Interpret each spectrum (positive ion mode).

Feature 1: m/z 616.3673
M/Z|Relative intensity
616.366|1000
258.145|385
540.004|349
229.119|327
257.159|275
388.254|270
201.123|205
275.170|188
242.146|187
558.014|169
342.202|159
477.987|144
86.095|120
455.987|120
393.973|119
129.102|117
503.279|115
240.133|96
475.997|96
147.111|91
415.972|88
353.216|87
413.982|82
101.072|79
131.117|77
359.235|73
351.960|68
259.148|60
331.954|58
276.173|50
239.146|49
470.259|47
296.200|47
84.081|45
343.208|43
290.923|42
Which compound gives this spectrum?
[M+H]+ of C27H49N7O9; a weak lead is CCC(C)C(NC(=O)C(CC(=O)O)NC(=O)C(N)CC(C)C)C(=O)NC(CCC(N)=O)C(=O)NC(CCCCN)C(=O)O or something close to it. It comes off at 119 s.
Peaks: m/z 616.366 precursor; m/z 503.279 C21H39N6O8+; m/z 470.259 C21H36N5O7+; m/z 388.254 C17H34N5O5+; m/z 342.202 C16H28N3O5+; m/z 296.200 C20H26NO+; m/z 275.170 C11H23N4O4+; m/z 257.159 C11H21N4O3+; m/z 242.146 C6H20N5O5+; m/z 240.133 C11H18N3O3+; m/z 239.146 C6H19N6O4+; m/z 201.123 C9H17N2O3+; m/z 131.117 C6H15N2O+; m/z 129.102 C6H13N2O+; m/z 84.081 C5H10N+

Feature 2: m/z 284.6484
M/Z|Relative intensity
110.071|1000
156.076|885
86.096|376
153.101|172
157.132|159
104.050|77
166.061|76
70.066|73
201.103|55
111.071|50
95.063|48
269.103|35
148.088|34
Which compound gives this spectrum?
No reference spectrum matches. Formula: undetermined. Fragments with one fitting formula: 70.066 C4H8N+. It comes off at 150 s.

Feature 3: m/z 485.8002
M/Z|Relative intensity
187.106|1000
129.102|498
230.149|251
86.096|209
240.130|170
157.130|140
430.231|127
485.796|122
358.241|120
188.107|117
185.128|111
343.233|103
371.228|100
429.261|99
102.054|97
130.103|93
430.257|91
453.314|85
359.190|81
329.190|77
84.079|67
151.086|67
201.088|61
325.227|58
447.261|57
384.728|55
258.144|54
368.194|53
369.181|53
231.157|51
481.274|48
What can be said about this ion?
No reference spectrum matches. Formula: undetermined. Fragments with one fitting formula: 151.086 C8H11N2O+, 102.054 C4H8NO2+, 86.096 C5H12N+. It comes off at 177 s.

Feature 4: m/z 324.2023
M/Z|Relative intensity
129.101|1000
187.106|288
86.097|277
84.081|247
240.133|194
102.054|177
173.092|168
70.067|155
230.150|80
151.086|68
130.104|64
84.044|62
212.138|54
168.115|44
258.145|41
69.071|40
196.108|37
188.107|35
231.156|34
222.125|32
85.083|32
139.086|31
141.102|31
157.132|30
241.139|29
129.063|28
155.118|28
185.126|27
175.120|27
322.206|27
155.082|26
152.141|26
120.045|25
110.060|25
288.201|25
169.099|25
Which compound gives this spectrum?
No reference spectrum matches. Candidate ion formulas, none certain: C15H26N5O3+ 0.10. Fragments with one fitting formula: 173.092 C7H13N2O3+, 151.086 C8H11N2O+, 102.054 C4H8NO2+, 86.097 C5H12N+, 84.081 C5H10N+, 84.044 C4H6NO+. It comes off at 178 s.

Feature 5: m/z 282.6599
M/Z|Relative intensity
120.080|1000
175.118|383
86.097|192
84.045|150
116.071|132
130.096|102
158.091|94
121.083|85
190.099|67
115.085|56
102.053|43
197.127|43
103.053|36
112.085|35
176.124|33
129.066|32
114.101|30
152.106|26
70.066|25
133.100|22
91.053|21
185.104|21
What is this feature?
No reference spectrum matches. Formula: undetermined. It comes off at 189 s.

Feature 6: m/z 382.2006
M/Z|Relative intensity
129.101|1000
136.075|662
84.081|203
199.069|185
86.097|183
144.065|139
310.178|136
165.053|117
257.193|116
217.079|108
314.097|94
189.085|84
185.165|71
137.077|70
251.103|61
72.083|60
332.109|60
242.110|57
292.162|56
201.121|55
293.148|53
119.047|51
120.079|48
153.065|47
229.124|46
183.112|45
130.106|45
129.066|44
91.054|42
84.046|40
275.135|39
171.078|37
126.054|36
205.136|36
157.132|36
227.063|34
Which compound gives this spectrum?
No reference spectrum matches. Formula: undetermined. Fragments with one fitting formula: 144.065 C6H10NO3+, 136.075 C8H10NO+, 86.097 C5H12N+, 84.081 C5H10N+. It comes off at 194 s.

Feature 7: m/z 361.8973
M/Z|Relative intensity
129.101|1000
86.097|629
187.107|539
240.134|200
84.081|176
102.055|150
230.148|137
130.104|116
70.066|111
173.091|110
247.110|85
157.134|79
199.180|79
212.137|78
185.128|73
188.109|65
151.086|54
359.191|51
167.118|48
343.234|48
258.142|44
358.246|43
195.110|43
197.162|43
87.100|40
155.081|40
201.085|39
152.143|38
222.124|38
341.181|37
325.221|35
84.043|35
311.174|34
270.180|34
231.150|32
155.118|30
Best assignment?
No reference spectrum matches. Formula: undetermined. Fragments with one fitting formula: 151.086 C8H11N2O+, 102.055 C4H8NO2+, 86.097 C5H12N+, 84.081 C5H10N+, 70.066 C4H8N+. It comes off at 196 s.

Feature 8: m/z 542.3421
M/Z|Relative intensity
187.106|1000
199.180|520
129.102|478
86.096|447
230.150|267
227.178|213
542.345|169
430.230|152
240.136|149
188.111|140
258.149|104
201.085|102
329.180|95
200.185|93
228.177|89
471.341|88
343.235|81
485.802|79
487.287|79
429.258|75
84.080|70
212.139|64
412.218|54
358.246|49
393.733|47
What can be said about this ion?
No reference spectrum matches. Formula: undetermined. Fragments with one fitting formula: 86.096 C5H12N+, 84.080 C5H10N+. It comes off at 196 s.

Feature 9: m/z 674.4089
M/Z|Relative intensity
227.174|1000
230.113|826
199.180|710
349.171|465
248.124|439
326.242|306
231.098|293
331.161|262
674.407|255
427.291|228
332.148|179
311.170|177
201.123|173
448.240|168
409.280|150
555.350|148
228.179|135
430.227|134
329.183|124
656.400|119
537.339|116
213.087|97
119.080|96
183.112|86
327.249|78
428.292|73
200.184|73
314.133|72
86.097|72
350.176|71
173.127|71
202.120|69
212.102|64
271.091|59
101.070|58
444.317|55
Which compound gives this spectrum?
[M+H]+ of C30H55N7O10; a weak lead is CCC(C)C(NC(=O)C(N)CC(C)C)C(=O)NC(C(=O)NC(C(=O)NC(CCC(N)=O)C(=O)NC(C(=O)O)C(C)O)C(C)O)C(C)C or something close to it. It comes off at 203 s.
Structure candidates for C30H55N7O10 [M+H]+, most likely first: CCC(C)C(NC(=O)C(N)CC(C)C)C(=O)NC(C(=O)NC(C(=O)NC(CCC(N)=O)C(=O)NC(C(=O)O)C(C)O)C(C)O)C(C)C 0.26; CCC(C)C(N)C(=O)NC(C(=O)NC(C(=O)NC(C(=O)NC(CCC(N)=O)C(=O)NC(C(=O)O)C(C)O)C(C)O)C(C)C)C(C)CC 0.24; CC(C)CC(N)C(=O)NC(CC(C)C)C(=O)NC(C(=O)NC(C(=O)NC(CCC(N)=O)C(=O)NC(C(=O)O)C(C)O)C(C)O)C(C)C (in silico) 0.03; something else 0.47
Peaks: m/z 674.407 precursor; m/z 537.339 C26H45N6O6+; m/z 448.240 C18H34N5O8+; m/z 444.317 C21H42N5O5+; m/z 430.227 C18H32N5O7+; m/z 349.171 C13H25N4O7+; m/z 332.148 C18H22NO5+; m/z 331.161 C13H23N4O6+; m/z 327.249 C15H31N6O2+; m/z 326.242 C17H32N3O3+; m/z 271.091 C11H15N2O6+; m/z 230.113 C9H16N3O4+; m/z 227.174 C12H23N2O2+; m/z 212.102 C9H14N3O3+; m/z 201.123 C9H17N2O3+; m/z 199.180 C11H23N2O+; m/z 183.112 C9H15N2O2+; m/z 101.070 C4H9N2O+

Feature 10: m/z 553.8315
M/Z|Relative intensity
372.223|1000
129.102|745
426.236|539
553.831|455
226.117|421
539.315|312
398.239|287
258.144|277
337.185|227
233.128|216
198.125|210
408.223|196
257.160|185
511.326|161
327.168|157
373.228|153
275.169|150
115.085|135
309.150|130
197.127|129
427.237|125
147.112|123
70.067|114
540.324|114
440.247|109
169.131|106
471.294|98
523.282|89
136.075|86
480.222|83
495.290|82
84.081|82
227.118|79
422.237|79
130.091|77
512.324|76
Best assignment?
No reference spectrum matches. Formula: undetermined. Fragments with one fitting formula: 147.112 C6H15N2O2+, 129.102 C6H13N2O+, 84.081 C5H10N+. It comes off at 208 s.

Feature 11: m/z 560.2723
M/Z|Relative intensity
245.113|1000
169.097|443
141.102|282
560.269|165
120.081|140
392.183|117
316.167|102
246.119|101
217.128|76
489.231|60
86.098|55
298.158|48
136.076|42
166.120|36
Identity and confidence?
Likely CC(N)C(=O)N1CCCC1C(=O)NC(Cc1ccccc1)C(=O)N1CCCC1C(=O)NC(CCC(=O)O)C(=O)O or a close isomer (C27H37N5O8, [M+H]+). It comes off at 208 s.
Structure candidates for C27H37N5O8 [M+H]+, most likely first: CC(N)C(=O)N1CCCC1C(=O)NC(Cc1ccccc1)C(=O)N1CCCC1C(=O)NC(CCC(=O)O)C(=O)O 0.77; something else 0.23
Peaks: m/z 560.269 precursor; m/z 489.231 C24H33N4O7+ (loss of C3H5NO); m/z 392.183 C24H26NO4+; m/z 298.158 C22H20N+; m/z 245.113 C10H17N2O5+; m/z 217.128 C8H17N4O3+; m/z 169.097 C8H13N2O2+; m/z 141.102 C7H13N2O+; m/z 136.076 C8H10NO+; m/z 120.081 C8H10N+

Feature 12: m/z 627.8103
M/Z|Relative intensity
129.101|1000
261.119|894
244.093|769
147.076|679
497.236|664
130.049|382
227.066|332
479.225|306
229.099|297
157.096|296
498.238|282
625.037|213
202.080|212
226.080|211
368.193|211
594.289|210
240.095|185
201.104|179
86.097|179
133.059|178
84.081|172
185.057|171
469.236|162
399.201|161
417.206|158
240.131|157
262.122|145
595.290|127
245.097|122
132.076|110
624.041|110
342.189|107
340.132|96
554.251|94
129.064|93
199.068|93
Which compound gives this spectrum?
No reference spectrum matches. Formula: undetermined. Fragments with one fitting formula: 147.076 C5H11N2O3+, 130.049 C5H8NO3+, 84.081 C5H10N+. It comes off at 214 s.

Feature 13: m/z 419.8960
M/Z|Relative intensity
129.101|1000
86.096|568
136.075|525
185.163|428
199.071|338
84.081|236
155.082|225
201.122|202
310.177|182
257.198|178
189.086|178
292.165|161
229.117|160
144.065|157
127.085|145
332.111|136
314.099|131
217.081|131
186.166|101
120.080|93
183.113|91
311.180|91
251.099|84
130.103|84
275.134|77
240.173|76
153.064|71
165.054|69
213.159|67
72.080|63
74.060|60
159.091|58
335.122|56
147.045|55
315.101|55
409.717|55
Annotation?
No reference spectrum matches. Formula: undetermined. Fragments with one fitting formula: 159.091 C10H11N2+, 144.065 C6H10NO3+, 136.075 C8H10NO+, 120.080 C8H10N+, 86.096 C5H12N+, 84.081 C5H10N+, 74.060 C3H8NO+, 72.080 C4H10N+. It comes off at 216 s.

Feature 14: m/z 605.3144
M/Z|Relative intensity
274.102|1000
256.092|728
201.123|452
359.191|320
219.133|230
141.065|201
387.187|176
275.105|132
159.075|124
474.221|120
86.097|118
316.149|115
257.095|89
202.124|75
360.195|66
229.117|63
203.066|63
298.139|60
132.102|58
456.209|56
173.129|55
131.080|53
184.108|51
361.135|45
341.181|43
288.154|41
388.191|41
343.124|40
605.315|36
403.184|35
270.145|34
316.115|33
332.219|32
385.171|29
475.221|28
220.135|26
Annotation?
[M+H]+ of C25H44N6O11; a weak lead is CCC(C)C(NC(=O)C(CC(=O)O)NC(=O)C(CO)NC(=O)C(C)N)C(=O)NC(CO)C(=O)NC(CC(C)C)C(=O)O or something close to it. Likely class: Polypeptides. It comes off at 217 s.
Structure candidates for C25H44N6O11 [M+H]+, most likely first: CCC(C)C(NC(=O)C(CC(=O)O)NC(=O)C(CO)NC(=O)C(C)N)C(=O)NC(CO)C(=O)NC(CC(C)C)C(=O)O 0.16; CCC(C)C(NC(=O)C(CO)NC(=O)C(NC(=O)C(CC(=O)O)NC(=O)C(CO)NC(=O)C(C)N)C(C)CC)C(=O)O (in silico) 0.03; something else 0.81
Peaks: m/z 605.315 precursor; m/z 474.221 C24H32N3O7+; m/z 387.187 C16H27N4O7+; m/z 361.135 C13H21N4O8+; m/z 343.124 C13H19N4O7+; m/z 316.149 C13H22N3O6+; m/z 298.139 C13H20N3O5+; m/z 288.154 C12H22N3O5+; m/z 274.102 C10H16N3O6+; m/z 256.092 C10H14N3O5+; m/z 229.117 C10H17N2O4+; m/z 219.133 C9H19N2O4+; m/z 203.066 C7H11N2O5+; m/z 201.123 C9H17N2O3+; m/z 184.108 C8H14N3O2+; m/z 159.075 C6H11N2O3+; m/z 141.065 C6H9N2O2+; m/z 132.102 C6H14NO2+; m/z 131.080 C5H11N2O2+; m/z 86.097 C5H12N+

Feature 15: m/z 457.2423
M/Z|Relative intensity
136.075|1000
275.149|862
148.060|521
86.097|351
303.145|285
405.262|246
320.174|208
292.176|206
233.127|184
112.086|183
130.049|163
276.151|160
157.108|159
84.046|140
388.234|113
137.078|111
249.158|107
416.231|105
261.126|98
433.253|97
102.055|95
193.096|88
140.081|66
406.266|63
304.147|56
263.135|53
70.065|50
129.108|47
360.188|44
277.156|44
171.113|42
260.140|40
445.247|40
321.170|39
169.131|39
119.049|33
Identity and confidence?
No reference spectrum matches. Formula: undetermined. Fragments with one fitting formula: 157.108 C6H13N4O+, 140.081 C6H10N3O+, 130.049 C5H8NO3+, 112.086 C5H10N3+, 102.055 C4H8NO2+, 86.097 C5H12N+, 70.065 C4H8N+. It comes off at 225 s.

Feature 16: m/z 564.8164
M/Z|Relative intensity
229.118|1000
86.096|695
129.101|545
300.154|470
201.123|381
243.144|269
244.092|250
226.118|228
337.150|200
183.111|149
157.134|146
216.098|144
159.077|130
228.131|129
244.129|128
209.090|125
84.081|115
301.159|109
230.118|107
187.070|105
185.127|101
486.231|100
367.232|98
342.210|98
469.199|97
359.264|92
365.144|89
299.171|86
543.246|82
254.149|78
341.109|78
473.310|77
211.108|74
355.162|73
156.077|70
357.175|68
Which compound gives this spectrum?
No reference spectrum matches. Formula: undetermined. Fragments with one fitting formula: 157.134 C8H17N2O+, 86.096 C5H12N+, 84.081 C5H10N+. It comes off at 226 s.

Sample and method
Source given for the study: food metagenome
Instrument: maXis
Study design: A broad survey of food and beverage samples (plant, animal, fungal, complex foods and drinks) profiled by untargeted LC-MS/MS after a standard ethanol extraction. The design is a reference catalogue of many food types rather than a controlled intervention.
Food category: food_source_complex
Extract: ethanol-water (9:1)
Method: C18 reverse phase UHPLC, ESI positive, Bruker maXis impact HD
Setting: liquid
Material: Pediasure_infant_formula_ready_to_feed
Dataset: GFOP - Food - Beverage - Data set 1
Tags: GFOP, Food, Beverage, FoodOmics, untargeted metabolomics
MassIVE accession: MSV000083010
